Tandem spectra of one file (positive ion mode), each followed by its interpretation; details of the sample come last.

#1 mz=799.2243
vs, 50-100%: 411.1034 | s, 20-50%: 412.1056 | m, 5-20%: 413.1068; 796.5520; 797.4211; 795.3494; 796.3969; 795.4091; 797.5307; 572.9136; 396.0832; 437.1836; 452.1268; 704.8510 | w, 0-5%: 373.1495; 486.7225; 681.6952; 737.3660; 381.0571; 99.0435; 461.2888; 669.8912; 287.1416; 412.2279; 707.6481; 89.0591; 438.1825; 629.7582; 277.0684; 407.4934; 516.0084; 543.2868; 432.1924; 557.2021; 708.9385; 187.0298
Ion formula C40H40NaO16+; adduct and structure open. This scan alone may not settle the call. (p = 0.96). RT 6.1 min.
Assigned peaks: m/z 373.1495 C17H25O9+; m/z 99.0435 C5H7O2+

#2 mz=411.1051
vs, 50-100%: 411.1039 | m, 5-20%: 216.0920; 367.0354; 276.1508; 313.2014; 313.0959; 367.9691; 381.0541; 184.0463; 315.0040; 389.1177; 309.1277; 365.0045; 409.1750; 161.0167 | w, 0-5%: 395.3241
Best ion formula, uncertain: C20H20NaO8+. This scan alone may not settle the call. RT 6.1 min.

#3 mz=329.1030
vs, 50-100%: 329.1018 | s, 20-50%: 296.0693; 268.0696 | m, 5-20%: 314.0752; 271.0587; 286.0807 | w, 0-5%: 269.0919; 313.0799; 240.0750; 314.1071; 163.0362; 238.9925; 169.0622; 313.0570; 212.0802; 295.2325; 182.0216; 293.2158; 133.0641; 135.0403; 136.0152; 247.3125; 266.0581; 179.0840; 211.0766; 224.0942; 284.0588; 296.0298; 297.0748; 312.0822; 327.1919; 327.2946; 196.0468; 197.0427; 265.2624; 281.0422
C18H17O6+; most likely C18H16O6 as [M+H]+. No structure assigned. (p = 0.84). RT 6.1 min.
Assigned peaks: m/z 329.1018 C18H17O6+ precursor; m/z 281.0422 C16H9O5+ (loss of C2H8O); m/z 271.0587 C15H11O5+ (loss of C3H6O); m/z 211.0766 C14H11O2+; m/z 197.0427 C9H9O5+; m/z 179.0840 C14H11+; m/z 133.0641 C9H9O+

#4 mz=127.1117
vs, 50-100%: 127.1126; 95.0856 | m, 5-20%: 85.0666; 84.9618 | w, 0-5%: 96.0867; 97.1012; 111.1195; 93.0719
Ion formula C8H15O+; adduct and structure open. This scan alone may not settle the call. (p = 0.97). RT 6.1 min.
Assigned peaks: m/z 127.1126 C8H15O+ precursor; m/z 97.1012 C7H13+ (loss of CH2O); m/z 95.0856 C7H11+ (loss of CH4O)

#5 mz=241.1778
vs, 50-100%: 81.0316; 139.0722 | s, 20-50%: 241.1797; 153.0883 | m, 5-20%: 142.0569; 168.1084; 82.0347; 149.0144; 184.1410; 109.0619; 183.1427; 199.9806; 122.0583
Not annotated. RT 6.1 min.

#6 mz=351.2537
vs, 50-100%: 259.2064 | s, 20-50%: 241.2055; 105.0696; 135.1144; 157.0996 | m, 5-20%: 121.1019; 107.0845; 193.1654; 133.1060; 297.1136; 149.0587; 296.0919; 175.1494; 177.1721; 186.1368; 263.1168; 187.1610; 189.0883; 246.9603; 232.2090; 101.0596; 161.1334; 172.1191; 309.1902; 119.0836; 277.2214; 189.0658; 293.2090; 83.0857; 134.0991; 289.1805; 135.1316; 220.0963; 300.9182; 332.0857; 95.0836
Small ions: 121.1019 C9H13+, 105.0696 C8H9+, 83.0857 C6H11+. RT 6.2 min.

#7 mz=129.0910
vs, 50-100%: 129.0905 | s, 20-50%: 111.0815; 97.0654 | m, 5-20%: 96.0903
C7H13O2+; most likely C7H12O2 as [M+H]+. No structure assigned. This scan alone may not settle the call. (p = 0.71). RT 6.2 min.
Ranked candidates for C7H12O2 [M+H]+: CC1CCC(=O)OC1C 10%; Methyl 2E-hexenoate, CCCC=CC(=O)OC 6%; 2-methoxycyclohex-2-en-1-ol, COC1=CCCCC1O 3%; 4-methoxycyclohex-3-en-1-ol, COC1=CCC(O)CC1 3%; 2-ethenyl-5-methoxyoxolane, C=CC1CCC(OC)O1 3%; other 75%
Assigned peaks: m/z 129.0905 C7H13O2+ precursor; m/z 111.0815 C7H11O+ (loss of H2O); m/z 97.0654 C6H9O+ (loss of CH4O)

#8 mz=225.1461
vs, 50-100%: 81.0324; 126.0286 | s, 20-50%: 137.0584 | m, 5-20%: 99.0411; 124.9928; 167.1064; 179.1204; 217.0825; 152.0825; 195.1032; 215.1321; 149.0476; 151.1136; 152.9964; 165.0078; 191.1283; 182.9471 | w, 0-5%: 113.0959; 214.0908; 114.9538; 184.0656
Best ion formula, uncertain: C11H22NaO3+. Another ion of the same compound would help confirm this. (p = 0.87). RT 6.2 min.
Assigned peaks: m/z 113.0959 C7H13O+; m/z 99.0411 C3H8NaO2+; m/z 81.0324 C5H5O+

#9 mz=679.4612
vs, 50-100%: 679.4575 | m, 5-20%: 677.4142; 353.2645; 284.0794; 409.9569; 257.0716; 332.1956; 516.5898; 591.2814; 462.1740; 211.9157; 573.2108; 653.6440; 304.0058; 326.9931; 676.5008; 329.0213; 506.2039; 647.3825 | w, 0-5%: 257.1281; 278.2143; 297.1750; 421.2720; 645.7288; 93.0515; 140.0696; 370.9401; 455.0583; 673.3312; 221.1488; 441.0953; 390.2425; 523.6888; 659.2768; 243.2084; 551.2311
Best ion formula, uncertain: C33H68NaO12+. Another ion of the same compound would help confirm this. RT 6.3 min.

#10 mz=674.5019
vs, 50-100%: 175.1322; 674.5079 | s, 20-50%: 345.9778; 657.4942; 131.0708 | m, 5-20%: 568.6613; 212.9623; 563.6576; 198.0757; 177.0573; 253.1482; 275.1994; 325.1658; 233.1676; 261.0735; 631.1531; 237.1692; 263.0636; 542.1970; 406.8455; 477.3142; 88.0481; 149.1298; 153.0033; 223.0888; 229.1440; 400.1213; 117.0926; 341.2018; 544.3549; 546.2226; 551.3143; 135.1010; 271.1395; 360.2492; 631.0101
Ion formula C33H72NO12+; adduct and structure open. Another ion of the same compound would help confirm this. RT 6.3 min.

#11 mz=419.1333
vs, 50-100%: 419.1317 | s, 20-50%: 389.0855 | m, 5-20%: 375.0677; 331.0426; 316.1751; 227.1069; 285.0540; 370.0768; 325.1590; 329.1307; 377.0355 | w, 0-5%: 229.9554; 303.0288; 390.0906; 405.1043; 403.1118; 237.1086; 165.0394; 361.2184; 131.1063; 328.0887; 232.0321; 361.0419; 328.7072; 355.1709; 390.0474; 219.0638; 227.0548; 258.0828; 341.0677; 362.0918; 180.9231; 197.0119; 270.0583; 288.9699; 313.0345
Ion formula C21H23O9+; adduct and structure open. This scan alone may not settle the call. RT 6.3 min.

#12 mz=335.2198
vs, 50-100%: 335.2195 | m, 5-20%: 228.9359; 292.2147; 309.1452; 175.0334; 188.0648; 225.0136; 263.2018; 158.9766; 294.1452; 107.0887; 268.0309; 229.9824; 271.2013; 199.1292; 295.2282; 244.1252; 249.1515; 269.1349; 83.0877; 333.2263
Best ion formula, uncertain: C18H32NaO4+. This scan alone may not settle the call. RT 6.4 min.

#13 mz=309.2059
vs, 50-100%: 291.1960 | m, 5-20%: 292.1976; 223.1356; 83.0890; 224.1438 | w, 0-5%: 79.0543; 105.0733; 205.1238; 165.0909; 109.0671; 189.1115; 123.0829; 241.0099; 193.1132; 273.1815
C18H29O4+; most likely C18H28O4 as [M+H]+. No structure assigned. (p = 0.82). RT 6.5 min.
Assigned peaks: m/z 291.1960 C18H27O3+ (loss of H2O); m/z 79.0543 C6H7+

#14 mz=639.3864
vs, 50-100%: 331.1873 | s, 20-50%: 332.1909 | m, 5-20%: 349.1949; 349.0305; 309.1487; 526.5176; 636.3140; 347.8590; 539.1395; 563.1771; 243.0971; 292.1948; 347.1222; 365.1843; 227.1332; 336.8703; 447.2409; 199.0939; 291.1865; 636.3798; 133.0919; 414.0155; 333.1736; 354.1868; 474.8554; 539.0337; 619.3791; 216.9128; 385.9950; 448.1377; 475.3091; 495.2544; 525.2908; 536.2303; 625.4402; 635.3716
Best ion formula, uncertain: C36H56NaO8+. (p = 0.73). RT 6.5 min.
Assigned peaks: m/z 309.1487 C20H21O3+; m/z 243.0971 C13H16NaO3+

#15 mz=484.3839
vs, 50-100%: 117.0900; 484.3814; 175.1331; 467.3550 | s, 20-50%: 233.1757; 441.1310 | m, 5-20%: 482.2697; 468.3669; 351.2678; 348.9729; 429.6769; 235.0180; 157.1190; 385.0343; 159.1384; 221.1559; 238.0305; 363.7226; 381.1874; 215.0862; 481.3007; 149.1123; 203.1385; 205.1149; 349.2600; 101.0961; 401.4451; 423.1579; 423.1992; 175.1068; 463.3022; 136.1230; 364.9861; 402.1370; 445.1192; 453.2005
Precursor loses NH3 to 467.3550. Small ions: 159.1384 C9H19O2+. Tentative formulas, best first: C23H55N3O5P+ (score 0.16, explains 60%). RT 6.5 min.

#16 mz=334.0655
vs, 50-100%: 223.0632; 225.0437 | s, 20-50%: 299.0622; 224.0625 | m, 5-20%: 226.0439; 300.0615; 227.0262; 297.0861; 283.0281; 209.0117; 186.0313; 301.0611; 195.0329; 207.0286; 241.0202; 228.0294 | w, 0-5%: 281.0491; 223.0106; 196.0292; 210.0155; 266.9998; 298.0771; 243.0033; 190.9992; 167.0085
Reads as siloxane background ion. (p = 0.95). RT 6.6 min.

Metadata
Organism: Citrus sinensis
Mass spectrometer: maXis 4G
Study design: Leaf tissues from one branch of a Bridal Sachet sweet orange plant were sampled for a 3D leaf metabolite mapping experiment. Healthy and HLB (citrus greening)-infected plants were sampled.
Run details: extract: ethanol (100%); material: leaf
Study: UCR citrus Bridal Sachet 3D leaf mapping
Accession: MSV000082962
